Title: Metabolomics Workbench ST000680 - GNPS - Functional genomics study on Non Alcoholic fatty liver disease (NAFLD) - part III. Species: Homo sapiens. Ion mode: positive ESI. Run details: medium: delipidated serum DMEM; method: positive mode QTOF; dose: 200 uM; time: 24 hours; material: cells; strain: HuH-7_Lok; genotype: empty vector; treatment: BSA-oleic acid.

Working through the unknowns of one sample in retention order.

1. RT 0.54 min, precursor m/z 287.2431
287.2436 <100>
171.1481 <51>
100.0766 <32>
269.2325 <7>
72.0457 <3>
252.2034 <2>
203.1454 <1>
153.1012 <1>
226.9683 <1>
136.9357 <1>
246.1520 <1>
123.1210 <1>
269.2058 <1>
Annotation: Likely N1,N12-Diacetylspermine, CC(=O)NCCCNCCCCNCCCNC(C)=O (C14H30N4O2, [M+H]+). Class: Carboximidic acids and derivatives. Estimated probability 0.71.
Ranked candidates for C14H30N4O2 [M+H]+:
  N1,N12-Diacetylspermine, CC(=O)NCCCNCCCCNCCCNC(C)=O: 71%
  other: 29%
Annotated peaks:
  100.0766 C5H10NO+ loss of C9H21N3O
  171.1481 C9H19N2O+ loss of C5H12N2O
  269.2325 C14H29N4O+ loss of H2O
  287.2436 C14H31N4O2+ (precursor)

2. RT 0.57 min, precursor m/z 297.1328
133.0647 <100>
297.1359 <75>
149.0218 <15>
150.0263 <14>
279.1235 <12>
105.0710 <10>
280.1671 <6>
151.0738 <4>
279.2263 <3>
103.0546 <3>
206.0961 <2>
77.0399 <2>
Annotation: Neutral losses: H2O to 279.1235. Tentative formulas, best first: C16H17N4O2+ (score 0.10, explains 62%).

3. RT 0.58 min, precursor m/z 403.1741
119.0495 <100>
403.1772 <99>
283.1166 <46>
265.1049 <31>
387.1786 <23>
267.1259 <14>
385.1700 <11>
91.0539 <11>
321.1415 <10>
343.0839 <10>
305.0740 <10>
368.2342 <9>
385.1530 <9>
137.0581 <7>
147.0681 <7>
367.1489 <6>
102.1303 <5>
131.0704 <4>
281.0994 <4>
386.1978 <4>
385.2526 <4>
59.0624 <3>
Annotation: Ion formula probably C22H27O7+. This scan alone may not settle the call. Estimated probability 0.76.
Annotated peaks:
  91.0539 C7H7+
  119.0495 C8H7O+
  131.0704 C6H11O3+
  283.1166 C14H19O6+ loss of C8H8O
  403.1772 C22H27O7+ (precursor)

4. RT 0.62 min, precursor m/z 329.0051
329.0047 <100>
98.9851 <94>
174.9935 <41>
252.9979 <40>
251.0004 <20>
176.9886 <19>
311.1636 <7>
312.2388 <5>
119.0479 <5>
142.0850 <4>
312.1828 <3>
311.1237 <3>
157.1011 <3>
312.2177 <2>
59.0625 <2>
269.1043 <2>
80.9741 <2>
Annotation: Tentative formulas, best first: C12H10O9P+ (score 0.57, explains 50%).

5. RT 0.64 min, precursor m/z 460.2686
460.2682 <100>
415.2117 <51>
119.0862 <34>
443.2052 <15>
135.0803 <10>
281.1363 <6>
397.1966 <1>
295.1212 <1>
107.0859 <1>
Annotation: Ion formula probably C26H38NO6+. Estimated probability 0.59.
Annotated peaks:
  119.0862 C9H11+
  135.0803 C9H11O+
  415.2117 C24H31O6+ loss of C2H7N
  460.2682 C26H38NO6+ (precursor)

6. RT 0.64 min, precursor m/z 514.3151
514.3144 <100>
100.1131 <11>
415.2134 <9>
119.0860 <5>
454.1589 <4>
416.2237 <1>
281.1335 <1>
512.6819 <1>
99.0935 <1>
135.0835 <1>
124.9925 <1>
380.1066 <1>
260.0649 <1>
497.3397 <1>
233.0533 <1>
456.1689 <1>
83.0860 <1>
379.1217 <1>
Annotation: Small ions: 119.0860 C9H11+, 83.0860 C6H11+.

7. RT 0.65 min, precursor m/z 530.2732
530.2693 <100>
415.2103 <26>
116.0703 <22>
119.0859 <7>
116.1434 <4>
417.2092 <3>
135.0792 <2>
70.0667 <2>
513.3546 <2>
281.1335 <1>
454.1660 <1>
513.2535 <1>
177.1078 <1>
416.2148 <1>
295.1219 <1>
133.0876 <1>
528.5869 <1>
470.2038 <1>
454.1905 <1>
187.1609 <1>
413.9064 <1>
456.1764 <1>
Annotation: Small ions: 119.0859 C9H11+, 116.1434 C7H18N+, 116.0703 C5H10NO2+.

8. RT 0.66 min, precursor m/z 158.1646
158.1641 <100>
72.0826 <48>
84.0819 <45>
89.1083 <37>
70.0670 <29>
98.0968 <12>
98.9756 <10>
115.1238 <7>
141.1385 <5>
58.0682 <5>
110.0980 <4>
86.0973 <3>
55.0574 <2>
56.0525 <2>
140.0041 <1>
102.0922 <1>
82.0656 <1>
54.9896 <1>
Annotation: Ion formula probably C8H20N3+. The call may need more than this one scan.

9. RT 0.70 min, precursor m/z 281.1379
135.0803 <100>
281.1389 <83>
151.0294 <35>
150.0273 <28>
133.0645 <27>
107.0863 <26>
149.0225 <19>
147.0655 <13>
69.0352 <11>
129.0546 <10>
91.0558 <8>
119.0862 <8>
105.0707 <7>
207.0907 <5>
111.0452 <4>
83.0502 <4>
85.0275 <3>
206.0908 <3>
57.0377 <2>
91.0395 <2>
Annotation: Likely formula C15H20O5 ([M+H]+, ion C15H21O5+). Estimated probability 0.75.
Annotated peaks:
  105.0707 C8H9+ loss of C7H12O5
  107.0863 C8H11+ loss of C7H10O5
  119.0862 C9H11+ loss of C6H10O5
  129.0546 C6H9O3+ loss of C9H12O2
  133.0645 C9H9O+ loss of C6H12O4
  135.0803 C9H11O+ loss of C6H10O4
  147.0655 C6H11O4+ loss of C9H10O
  149.0225 C8H5O3+ loss of C7H16O2
  281.1389 C15H21O5+ (precursor)

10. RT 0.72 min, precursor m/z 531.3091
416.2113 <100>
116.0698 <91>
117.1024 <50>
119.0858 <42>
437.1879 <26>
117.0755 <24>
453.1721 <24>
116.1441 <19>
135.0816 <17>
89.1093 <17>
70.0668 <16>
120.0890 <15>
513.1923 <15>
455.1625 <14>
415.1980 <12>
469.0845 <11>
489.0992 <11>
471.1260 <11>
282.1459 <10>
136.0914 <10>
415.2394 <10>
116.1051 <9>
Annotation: Small ions: 119.0858 C9H11+, 117.1024 C5H13N2O+, 116.1441 C7H18N+, 116.0698 C5H10NO2+.

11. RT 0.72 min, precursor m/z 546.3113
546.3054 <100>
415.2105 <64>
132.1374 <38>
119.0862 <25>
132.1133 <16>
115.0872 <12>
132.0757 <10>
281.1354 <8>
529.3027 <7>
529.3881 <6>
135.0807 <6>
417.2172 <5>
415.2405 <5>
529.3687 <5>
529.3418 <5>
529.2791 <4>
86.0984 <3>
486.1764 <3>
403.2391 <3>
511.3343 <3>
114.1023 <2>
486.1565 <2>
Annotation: Small ions: 135.0807 C9H11O+, 132.1374 C7H18NO+, 132.1133 C5H14N3O+, 119.0862 C9H11+, 115.0872 C5H11N2O+.

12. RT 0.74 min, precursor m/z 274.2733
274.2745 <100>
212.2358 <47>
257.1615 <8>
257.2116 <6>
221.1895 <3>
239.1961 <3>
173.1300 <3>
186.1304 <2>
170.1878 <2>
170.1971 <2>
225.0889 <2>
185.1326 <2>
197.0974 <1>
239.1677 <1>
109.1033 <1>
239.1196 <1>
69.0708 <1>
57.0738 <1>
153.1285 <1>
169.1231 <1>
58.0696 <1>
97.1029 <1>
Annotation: Ion formula probably C16H36NO2+. This scan alone may not settle the call. Estimated probability 0.83.
Annotated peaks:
  212.2358 C14H30N+ loss of C2H6O2
  274.2745 C16H36NO2+ (precursor)

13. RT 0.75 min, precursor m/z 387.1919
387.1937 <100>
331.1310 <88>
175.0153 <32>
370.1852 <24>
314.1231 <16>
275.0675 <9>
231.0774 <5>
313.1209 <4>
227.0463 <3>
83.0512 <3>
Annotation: Ion formula probably C21H27N2O5+. This scan alone may not settle the call.

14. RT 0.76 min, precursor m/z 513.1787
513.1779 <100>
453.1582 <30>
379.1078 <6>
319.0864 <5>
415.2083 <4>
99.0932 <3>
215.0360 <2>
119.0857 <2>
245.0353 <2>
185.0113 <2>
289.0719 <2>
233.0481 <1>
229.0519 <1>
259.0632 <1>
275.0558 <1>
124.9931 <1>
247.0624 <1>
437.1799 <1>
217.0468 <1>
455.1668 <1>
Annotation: Neutral losses: C2H4O2 to 453.1582. Small ions: 119.0857 C9H11+.

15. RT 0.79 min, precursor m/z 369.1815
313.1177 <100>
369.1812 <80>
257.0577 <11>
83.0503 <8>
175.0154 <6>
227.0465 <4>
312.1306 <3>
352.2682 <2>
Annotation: Tentative formulas, best first: C19H30O5P+ (score 0.51, explains 72%); C24H26NaO2+ (score 0.11, explains 72%). The first would be C19H29O5P as [M+H]+. Assuming C19H30O5P+: main product ions: 313.1177 C15H22O5P+, 257.0577 C11H14O5P+, 227.0465 C10H12O4P+, 175.0154 C6H8O4P+.

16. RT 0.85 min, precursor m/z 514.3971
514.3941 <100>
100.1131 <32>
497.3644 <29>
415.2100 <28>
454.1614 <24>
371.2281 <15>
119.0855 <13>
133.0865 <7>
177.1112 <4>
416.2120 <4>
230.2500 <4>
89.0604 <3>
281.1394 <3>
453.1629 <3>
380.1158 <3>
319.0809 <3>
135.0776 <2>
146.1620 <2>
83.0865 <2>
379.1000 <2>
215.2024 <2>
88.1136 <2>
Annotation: Ion formula probably C25H56NO9+. This scan alone may not settle the call.

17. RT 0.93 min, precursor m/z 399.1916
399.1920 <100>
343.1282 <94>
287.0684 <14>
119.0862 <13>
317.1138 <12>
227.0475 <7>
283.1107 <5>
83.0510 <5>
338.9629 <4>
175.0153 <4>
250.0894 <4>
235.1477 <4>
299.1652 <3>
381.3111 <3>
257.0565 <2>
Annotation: Neutral losses: C4H8 to 343.1282. Small ions: 119.0862 C9H11+. Tentative formulas, best first: C20H32O6P+ (score 0.32, explains 83%). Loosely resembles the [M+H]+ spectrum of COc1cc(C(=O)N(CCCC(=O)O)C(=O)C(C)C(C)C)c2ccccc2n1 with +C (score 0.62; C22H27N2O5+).

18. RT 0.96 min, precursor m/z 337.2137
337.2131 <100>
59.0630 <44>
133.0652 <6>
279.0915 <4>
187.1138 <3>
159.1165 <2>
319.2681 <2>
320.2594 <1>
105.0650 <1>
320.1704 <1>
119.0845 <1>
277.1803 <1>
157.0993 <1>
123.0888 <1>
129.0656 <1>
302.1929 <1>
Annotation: Ion formula probably C18H34KO3+. Another ion of the same compound would help confirm this.

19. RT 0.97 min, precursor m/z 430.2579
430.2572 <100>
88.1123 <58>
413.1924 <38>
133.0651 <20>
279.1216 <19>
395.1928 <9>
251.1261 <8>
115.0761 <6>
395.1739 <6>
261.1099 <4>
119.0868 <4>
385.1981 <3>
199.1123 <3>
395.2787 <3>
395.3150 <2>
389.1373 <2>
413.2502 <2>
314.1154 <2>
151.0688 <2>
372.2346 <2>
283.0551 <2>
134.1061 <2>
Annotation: Small ions: 115.0761 C6H11O2+, 88.1123 C5H14N+.

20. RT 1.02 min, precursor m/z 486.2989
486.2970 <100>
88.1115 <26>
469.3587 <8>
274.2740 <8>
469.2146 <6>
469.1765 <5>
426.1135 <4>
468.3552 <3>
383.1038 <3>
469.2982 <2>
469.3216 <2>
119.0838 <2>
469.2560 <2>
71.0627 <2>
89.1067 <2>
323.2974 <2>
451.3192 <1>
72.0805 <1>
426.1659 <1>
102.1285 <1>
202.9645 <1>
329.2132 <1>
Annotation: Small ions: 102.1285 C6H16N+, 89.1067 C4H13N2+, 88.1115 C5H14N+, 72.0805 C4H10N+.

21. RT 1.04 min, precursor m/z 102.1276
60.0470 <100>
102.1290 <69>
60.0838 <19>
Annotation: Ion formula probably C6H16N+.

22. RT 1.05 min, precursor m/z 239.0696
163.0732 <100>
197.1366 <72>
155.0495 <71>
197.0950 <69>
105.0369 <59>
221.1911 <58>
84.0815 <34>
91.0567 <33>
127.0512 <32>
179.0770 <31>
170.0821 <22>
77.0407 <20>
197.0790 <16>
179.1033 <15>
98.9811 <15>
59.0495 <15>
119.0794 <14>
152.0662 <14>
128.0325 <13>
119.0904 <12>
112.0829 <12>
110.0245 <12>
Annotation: Small ions: 84.0815 C5H10N+, 59.0495 C3H7O+. Possible markers: 84.0815 (lysine or pipecolate immonium).
